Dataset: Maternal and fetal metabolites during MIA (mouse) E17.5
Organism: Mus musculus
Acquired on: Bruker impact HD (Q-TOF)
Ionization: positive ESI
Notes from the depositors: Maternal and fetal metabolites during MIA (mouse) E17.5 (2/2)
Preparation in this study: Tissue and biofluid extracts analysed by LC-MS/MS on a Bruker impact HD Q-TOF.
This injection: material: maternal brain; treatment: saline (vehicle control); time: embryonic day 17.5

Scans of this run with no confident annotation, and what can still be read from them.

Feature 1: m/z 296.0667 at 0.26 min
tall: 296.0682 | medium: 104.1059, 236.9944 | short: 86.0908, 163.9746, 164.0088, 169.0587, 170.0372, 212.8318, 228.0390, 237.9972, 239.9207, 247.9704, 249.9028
Best ion formula, uncertain: C8H20KNO6P+. A better scan would help confirm this.

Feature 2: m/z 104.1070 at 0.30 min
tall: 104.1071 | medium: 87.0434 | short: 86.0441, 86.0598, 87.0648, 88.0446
Best ion formula, uncertain: C5H14NO+.

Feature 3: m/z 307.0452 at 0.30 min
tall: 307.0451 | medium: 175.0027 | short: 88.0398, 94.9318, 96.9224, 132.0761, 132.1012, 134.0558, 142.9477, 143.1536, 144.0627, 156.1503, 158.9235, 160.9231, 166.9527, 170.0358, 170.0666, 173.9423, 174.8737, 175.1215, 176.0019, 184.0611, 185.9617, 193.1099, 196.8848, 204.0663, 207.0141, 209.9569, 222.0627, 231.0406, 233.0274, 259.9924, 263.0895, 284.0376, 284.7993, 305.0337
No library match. No formula scored well. Mass differences fit C5H8O4 to 175.0027. Small ions: 88.0398 C3H6NO2+.

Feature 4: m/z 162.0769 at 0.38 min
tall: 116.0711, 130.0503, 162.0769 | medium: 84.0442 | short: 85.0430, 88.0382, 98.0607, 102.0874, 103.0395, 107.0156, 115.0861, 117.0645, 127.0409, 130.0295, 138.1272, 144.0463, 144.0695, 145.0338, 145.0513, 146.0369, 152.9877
[M+H]+ of C6H11NO4, probably Glutamic acid gamma methyl ester, COC(=O)CCC(N)C(=O)O. Likely class: Carboxylic acids and derivatives. A better scan would help confirm this.
Fragment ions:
  162.0769 C6H12NO4+ (precursor)
  130.0503 C5H8NO3+ loss of CH4O
  116.0711 C5H10NO2+ loss of CH2O2
  103.0395 C4H7O3+ loss of C2H5NO
  84.0442 C4H6NO+ loss of C2H6O3
Candidates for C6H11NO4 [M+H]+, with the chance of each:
  0.80 Glutamic acid gamma methyl ester, COC(=O)CCC(N)C(=O)O
  0.20 other

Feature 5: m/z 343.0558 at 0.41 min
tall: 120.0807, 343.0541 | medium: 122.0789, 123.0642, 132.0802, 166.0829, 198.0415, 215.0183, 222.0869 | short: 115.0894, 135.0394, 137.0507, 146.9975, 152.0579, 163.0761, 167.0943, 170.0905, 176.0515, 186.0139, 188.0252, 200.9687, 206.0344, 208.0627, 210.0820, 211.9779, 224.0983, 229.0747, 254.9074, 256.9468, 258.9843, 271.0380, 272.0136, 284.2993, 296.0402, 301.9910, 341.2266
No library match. No formula scored well. Small ions: 132.0802 C9H10N+, 120.0807 C8H10N+.

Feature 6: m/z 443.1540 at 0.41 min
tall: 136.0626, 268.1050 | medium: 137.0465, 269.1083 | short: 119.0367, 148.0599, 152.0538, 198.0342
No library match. No formula scored well.

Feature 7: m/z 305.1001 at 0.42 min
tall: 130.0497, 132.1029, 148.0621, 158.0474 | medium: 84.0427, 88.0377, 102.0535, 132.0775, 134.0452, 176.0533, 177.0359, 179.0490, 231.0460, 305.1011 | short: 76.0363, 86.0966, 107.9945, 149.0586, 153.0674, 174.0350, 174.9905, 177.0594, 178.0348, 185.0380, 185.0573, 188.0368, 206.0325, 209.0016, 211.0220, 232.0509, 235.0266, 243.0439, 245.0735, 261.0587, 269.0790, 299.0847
Ion formula C11H17N2O8+; adduct and structure open.
Fragment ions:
  305.1011 C11H17N2O8+ (precursor)
  178.0348 C5H8NO6+
  158.0474 C9H6N2O+•
  134.0452 C4H8NO4+
  132.1029 C6H14NO2+
  130.0497 C5H8NO3+
  86.0966 C5H12N+

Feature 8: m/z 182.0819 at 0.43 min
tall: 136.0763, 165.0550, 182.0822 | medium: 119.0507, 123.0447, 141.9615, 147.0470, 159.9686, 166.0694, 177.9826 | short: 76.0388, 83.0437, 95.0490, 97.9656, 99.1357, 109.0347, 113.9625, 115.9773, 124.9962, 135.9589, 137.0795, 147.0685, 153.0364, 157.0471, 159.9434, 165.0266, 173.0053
[M+H]+ of C9H11NO3: Tyrosine, NC(Cc1ccc(O)cc1)C(=O)O. Likely class: Carboxylic acids and derivatives. A better scan would help confirm this.
Fragment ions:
  182.0822 C9H12NO3+ (precursor)
  165.0550 C9H9O3+ loss of NH3
  136.0763 C8H10NO+ tyrosine immonium
  123.0447 C7H7O2+ loss of C2H5NO
  95.0490 C6H7O+ loss of C3H5NO2
Candidates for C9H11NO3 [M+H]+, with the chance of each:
  0.91 Tyrosine, NC(Cc1ccc(O)cc1)C(=O)O
  0.09 other

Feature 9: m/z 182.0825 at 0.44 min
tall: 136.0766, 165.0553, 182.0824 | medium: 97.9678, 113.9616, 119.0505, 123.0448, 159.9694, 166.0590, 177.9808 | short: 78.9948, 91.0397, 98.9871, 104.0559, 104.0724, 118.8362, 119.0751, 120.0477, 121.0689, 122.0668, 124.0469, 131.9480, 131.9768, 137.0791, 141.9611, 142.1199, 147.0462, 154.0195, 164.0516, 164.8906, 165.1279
[M+H]+ of C9H11NO3: Tyrosine, NC(Cc1ccc(O)cc1)C(=O)O. Likely class: Carboxylic acids and derivatives. A better scan would help confirm this.
Fragment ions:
  182.0824 C9H12NO3+ (precursor)
  165.0553 C9H9O3+ loss of NH3
  136.0766 C8H10NO+ tyrosine immonium
  123.0448 C7H7O2+ loss of C2H5NO
  91.0397 C3H7O3+ loss of C6H5N
Candidates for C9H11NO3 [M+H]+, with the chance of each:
  0.91 Tyrosine, NC(Cc1ccc(O)cc1)C(=O)O
  0.09 other

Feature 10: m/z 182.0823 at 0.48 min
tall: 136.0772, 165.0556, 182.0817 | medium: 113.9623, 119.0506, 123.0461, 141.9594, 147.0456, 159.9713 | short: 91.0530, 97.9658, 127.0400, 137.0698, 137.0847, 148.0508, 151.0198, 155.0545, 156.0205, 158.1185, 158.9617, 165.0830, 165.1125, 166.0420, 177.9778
Best ion formula, uncertain: C9H12NO3+. A better scan would help confirm this.

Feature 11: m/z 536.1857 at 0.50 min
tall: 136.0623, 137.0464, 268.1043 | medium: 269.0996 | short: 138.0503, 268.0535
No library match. No formula scored well.

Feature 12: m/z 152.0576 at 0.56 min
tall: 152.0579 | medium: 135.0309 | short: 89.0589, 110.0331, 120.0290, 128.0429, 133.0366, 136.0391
Best ion formula, uncertain: C5H6N5O+. A better scan would help confirm this.
Fragment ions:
  152.0579 C5H6N5O+ (precursor)
  136.0391 C5H4N4O+•
  135.0309 C5H3N4O+ loss of NH3

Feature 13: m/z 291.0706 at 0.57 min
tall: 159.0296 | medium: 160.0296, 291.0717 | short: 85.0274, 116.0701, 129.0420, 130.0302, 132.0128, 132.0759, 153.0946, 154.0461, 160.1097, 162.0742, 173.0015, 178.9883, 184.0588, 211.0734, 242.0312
[M+Na]+ of C10H12N4O5, probably Inosine, O=c1nc[nH]c2c1ncn2C1OC(CO)C(O)C1O. Another ion of the same compound would help confirm this.
Fragment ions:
  291.0717 C10H12N4NaO5+ (precursor)
  129.0420 C6H6N2Na+

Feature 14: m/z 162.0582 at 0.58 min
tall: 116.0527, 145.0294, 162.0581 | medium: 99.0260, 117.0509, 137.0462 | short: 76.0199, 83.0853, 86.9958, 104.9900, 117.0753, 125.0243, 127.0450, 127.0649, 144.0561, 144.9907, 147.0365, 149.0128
Ion formula C6H12NO2S+; adduct and structure open. A better scan would help confirm this.

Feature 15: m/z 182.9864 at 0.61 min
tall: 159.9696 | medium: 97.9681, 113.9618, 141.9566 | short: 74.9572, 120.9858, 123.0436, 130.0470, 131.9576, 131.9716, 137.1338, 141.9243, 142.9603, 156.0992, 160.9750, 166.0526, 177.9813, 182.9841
Reads as inorganic or metal-containing ion.

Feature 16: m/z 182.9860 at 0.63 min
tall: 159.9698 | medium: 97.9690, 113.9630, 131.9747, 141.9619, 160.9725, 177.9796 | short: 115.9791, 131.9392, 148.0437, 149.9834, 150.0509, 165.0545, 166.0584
Reads as inorganic or metal-containing ion.
